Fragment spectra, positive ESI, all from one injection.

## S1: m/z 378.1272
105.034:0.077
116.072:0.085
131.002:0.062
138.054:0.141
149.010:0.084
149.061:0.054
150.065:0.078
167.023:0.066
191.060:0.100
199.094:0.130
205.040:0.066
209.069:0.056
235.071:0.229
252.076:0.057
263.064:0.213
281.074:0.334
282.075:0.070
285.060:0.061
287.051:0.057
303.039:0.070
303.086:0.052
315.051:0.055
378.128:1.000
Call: Ion C15H21N3NaO7+, likely [M+Na]+ of C15H21N3O7; structure open. A better scan would help confirm this. Retention 44 s.
Possible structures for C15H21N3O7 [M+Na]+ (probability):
O=C(O)CCC(NC(=O)C1CCC(=O)N1)C(=O)N1CCCC1C(=O)O (in silico): 0.14
something else: 0.86

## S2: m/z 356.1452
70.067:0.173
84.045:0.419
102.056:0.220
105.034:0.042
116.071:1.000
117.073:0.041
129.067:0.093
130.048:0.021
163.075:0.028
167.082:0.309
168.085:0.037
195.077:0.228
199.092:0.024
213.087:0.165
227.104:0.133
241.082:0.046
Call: Neutral losses: C5H7NO3 to 227.104. Ion C15H22N3O7+, likely [M+H]+ of C15H21N3O7; structure open. Retention 45 s.
Possible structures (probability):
Glu-Glu-Pro, NC(CCC(=O)O)C(=O)NC(CCC(=O)O)C(=O)N1CCCC1C(=O)O as [M+H-H2O]+: 0.18
O=C(O)CCC(NC(=O)C1CCC(=O)N1)C(=O)N1CCCC1C(=O)O as [M+H]+ (in silico): 0.13
something else: 0.69

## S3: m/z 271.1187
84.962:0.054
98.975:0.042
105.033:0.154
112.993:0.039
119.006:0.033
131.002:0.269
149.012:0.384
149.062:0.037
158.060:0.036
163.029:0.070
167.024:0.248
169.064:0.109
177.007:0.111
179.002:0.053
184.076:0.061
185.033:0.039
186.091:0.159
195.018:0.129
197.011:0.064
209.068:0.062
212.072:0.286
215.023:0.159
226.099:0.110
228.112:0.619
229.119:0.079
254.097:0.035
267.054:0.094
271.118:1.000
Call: Neutral losses: HNCO to 228.112, CH3NO to 226.099. The ion is C14H15N4O2+. A better scan would help confirm this. Retention 104 s.

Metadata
Source: Homo sapiens
Acquired on: maXis
Preparation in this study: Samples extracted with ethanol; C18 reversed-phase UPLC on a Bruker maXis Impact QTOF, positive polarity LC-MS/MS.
Method: C18 RP-UPLC maXis Impact positive mode
Material: feces
Clinical group: healthy late preterm infant
Accession: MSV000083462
